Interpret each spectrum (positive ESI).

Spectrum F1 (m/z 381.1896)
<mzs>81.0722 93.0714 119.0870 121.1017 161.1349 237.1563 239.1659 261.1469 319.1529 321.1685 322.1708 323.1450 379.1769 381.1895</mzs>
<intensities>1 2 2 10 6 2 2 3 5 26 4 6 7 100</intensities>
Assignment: Tentative composition C18H30NaO7+. This scan alone may not settle the call. Elutes at 3.3 min.

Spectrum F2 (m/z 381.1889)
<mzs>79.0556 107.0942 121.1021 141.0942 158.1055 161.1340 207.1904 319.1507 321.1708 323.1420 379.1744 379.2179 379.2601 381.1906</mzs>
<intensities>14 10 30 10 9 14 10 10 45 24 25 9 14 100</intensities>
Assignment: Ion formula C18H30NaO7+; adduct and structure open. This scan alone may not settle the call. Elutes at 3.4 min.

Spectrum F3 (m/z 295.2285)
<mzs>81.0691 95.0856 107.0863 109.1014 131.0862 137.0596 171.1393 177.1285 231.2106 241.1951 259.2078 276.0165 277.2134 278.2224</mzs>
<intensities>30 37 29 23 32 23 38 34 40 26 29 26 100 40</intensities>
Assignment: Tentative composition C18H31O3+. Elutes at 3.5 min.

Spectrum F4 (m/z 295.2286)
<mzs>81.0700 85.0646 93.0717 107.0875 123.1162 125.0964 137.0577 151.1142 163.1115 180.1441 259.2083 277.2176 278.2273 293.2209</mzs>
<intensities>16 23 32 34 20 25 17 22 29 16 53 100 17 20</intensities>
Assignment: Tentative composition C18H31O3+. Elutes at 3.5 min.

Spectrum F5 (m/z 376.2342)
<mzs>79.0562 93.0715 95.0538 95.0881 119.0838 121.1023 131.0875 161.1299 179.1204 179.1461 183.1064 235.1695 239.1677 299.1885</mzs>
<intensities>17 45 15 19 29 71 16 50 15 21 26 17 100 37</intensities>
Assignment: Tentative composition C18H34NO7+. Elutes at 3.4 min.

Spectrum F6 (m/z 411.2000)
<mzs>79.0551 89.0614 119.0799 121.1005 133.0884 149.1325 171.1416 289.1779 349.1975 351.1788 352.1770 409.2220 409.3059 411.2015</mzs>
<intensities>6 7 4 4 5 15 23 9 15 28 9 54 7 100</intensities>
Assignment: Tentative composition C19H32NaO8+. Elutes at 3.7 min.

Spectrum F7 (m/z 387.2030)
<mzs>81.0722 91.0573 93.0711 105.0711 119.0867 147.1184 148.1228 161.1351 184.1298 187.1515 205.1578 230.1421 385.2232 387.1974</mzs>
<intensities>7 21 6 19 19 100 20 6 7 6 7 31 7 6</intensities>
<ann>"" "" "C7H9+" "C8H9+" "C9H11+" "C11H15+" "" "" "" "" "" "" "" ""</ann>
Assignment: Tentative composition C19H31O8+. Elutes at 3.5 min.
Candidates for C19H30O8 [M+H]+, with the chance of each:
Citroside A, CC(=O)C=C=C1C(C)(C)CC(O)CC1(C)OC1OC(CO)C(O)C(O)C1O 0.39
not listed 0.61

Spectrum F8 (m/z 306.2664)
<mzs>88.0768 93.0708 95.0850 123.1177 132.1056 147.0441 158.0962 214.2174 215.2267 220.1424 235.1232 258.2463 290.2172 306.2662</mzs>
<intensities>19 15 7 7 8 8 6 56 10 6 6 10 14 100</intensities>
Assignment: By mass alone: 93.0708 C7H9+, 88.0768 C4H10NO+. Elutes at 3.5 min.

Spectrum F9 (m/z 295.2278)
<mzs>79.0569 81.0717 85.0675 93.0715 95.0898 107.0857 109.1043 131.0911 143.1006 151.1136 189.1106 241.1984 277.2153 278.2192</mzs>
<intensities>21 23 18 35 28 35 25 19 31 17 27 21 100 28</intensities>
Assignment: Ion formula C18H31O3+; adduct and structure open. Much of the strong signal is not assigned to this ion. Elutes at 3.5 min.

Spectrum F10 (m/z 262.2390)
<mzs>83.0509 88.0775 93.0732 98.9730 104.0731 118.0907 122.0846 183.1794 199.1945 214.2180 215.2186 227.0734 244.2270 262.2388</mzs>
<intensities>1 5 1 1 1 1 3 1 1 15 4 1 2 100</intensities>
<ann>"" "" "" "" "" "" "" "" "" "C13H28NO+" "" "" "" "precursor"</ann>
Assignment: Tentative composition C14H32NO3+. This scan alone may not settle the call. Elutes at 3.5 min.

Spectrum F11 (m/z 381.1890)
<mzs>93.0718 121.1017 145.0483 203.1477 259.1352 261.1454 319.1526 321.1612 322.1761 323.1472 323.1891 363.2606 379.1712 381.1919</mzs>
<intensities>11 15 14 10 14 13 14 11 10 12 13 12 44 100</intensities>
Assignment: Ion formula C18H30NaO7+; adduct and structure open. This scan alone may not settle the call. Elutes at 3.4 min.

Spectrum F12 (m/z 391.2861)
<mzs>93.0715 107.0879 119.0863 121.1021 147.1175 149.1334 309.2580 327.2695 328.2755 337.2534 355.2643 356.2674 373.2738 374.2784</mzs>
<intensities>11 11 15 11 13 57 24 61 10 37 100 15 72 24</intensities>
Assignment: Ion formula C24H39O4+; adduct and structure open. This scan alone may not settle the call. Elutes at 3.7 min.

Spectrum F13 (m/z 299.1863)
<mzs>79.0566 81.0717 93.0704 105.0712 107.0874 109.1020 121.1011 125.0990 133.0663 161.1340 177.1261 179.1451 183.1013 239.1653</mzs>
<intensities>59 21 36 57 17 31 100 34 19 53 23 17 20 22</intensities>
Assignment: Tentative composition C16H27O5+. Elutes at 3.4 min.

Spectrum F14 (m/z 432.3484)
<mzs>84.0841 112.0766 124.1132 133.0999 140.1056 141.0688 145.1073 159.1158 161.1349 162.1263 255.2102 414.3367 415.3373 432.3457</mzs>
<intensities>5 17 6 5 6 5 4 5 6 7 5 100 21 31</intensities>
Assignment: Ion formula C27H46NO3+; adduct and structure open. This scan alone may not settle the call. Elutes at 3.4 min.

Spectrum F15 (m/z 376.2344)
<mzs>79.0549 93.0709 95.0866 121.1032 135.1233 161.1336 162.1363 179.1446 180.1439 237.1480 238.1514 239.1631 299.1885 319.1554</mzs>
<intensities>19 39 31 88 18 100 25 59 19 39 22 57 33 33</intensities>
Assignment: Tentative composition C18H34NO7+. Elutes at 3.3 min.

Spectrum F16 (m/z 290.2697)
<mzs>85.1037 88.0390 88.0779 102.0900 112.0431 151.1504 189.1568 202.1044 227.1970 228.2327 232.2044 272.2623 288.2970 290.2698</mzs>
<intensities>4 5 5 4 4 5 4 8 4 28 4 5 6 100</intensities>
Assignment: Tentative composition C16H36NO3+. This scan alone may not settle the call. Elutes at 3.4 min.

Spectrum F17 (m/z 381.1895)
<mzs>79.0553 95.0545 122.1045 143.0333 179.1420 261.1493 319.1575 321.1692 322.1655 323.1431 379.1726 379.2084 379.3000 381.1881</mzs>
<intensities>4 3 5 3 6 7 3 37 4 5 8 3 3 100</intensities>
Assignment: Precursor loses C2H4O2 to 321.1692. By mass alone: 79.0553 C6H7+. Elutes at 3.4 min.

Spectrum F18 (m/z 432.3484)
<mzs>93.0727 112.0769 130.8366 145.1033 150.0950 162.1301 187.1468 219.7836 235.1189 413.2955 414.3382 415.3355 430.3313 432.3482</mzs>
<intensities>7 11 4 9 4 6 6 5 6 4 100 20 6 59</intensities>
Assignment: Ion formula C27H46NO3+; adduct and structure open. Elutes at 3.4 min.

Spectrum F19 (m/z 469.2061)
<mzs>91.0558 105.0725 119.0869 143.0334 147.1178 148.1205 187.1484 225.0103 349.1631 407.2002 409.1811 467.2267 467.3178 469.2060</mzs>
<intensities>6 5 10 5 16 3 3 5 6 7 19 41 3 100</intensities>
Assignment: By mass alone: 147.1178 C11H15+, 119.0869 C9H11+. Elutes at 3.5 min.

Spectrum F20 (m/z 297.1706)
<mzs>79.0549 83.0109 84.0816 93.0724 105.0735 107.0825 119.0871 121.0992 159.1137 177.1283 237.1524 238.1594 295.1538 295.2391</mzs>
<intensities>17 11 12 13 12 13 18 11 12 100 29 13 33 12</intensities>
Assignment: By mass alone: 119.0871 C9H11+, 107.0825 C3H11N2O2+, 84.0816 C5H10N+, 79.0549 C6H7+. Elutes at 3.3 min.

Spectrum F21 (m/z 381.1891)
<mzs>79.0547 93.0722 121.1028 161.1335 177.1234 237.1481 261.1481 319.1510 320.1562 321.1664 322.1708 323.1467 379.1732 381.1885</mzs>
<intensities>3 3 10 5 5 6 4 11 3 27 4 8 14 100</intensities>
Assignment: By mass alone: 161.1335 C12H17+, 121.1028 C9H13+, 79.0547 C6H7+. Elutes at 3.3 min.

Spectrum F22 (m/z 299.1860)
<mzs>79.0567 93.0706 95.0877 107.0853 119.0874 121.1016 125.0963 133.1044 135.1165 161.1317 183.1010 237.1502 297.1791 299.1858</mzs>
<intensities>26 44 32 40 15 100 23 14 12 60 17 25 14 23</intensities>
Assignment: Ion formula C16H27O5+; adduct and structure open. Elutes at 3.3 min.

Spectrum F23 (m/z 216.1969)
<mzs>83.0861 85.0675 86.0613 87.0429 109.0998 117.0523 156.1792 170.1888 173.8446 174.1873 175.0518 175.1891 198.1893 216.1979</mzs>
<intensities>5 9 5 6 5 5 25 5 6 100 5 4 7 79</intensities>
<ann>"C6H11+" "" "C4H8NO+" "" "" "" "" "" "" "C10H24NO+" "" "" "" "precursor"</ann>
Assignment: Likely formula C12H25NO2 ([M+H]+, ion C12H26NO2+). This scan alone may not settle the call. Elutes at 3.4 min.
Candidates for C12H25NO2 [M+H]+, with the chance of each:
CC(=O)NCCCCCCCCCCO (in silico) 0.13
CCCCCCCCN(CCO)C(C)=O (in silico) 0.04
not listed 0.83

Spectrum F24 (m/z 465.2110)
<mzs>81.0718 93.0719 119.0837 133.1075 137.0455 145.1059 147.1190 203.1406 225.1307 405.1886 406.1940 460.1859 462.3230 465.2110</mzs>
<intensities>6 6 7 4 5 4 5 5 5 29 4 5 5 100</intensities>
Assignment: Tentative composition C22H34NaO9+. This scan alone may not settle the call. Elutes at 3.4 min.

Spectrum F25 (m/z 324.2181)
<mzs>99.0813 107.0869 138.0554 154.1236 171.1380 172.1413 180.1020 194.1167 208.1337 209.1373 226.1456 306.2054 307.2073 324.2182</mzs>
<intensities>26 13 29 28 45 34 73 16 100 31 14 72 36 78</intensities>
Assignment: Likely formula C18H29NO4 ([M+H]+, ion C18H30NO4+). Elutes at 3.5 min.

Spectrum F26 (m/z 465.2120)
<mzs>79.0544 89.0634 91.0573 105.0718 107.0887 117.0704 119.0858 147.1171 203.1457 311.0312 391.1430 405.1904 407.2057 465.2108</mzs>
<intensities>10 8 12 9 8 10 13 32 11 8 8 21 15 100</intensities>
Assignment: Tentative composition C22H34NaO9+. This scan alone may not settle the call. Elutes at 3.5 min.

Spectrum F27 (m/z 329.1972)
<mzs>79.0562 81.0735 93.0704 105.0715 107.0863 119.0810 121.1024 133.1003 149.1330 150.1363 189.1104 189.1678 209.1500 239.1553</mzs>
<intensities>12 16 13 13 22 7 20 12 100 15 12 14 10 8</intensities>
<ann>"" "" "C7H9+" "C8H9+" "C8H11+" "" "C9H13+" "" "C11H17+" "" "" "" "" ""</ann>
Assignment: Tentative composition C17H29O6+. Elutes at 3.7 min.
Candidates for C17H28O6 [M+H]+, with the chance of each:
2-(1-adamantylmethoxy)-6-(hydroxymethyl)oxane-3,4,5-triol, OCC1OC(OCC23CC4CC(CC(C4)C2)C3)C(O)C(O)C1O 0.15
C=C(C)C1CC=C(C)C(COC2OC(CO)C(O)C(O)C2O)C1 0.04
not listed 0.81

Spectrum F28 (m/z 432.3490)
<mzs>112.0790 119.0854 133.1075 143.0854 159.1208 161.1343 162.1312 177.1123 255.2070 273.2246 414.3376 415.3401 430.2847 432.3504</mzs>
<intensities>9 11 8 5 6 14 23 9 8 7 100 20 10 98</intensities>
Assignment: Tentative composition C27H46NO3+. Elutes at 3.4 min.

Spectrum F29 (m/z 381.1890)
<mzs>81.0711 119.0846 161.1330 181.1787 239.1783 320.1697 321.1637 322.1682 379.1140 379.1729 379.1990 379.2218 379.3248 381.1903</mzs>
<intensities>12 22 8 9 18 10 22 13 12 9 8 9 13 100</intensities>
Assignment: Ion formula C18H30NaO7+; adduct and structure open. This scan alone may not settle the call. Elutes at 3.5 min.

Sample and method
Organism or sample type: Homo sapiens
Mass spectrometer: maXis
Treatment: diet with fewer than 10 types of plants
Method: maXis QTOF LC-MS
Title: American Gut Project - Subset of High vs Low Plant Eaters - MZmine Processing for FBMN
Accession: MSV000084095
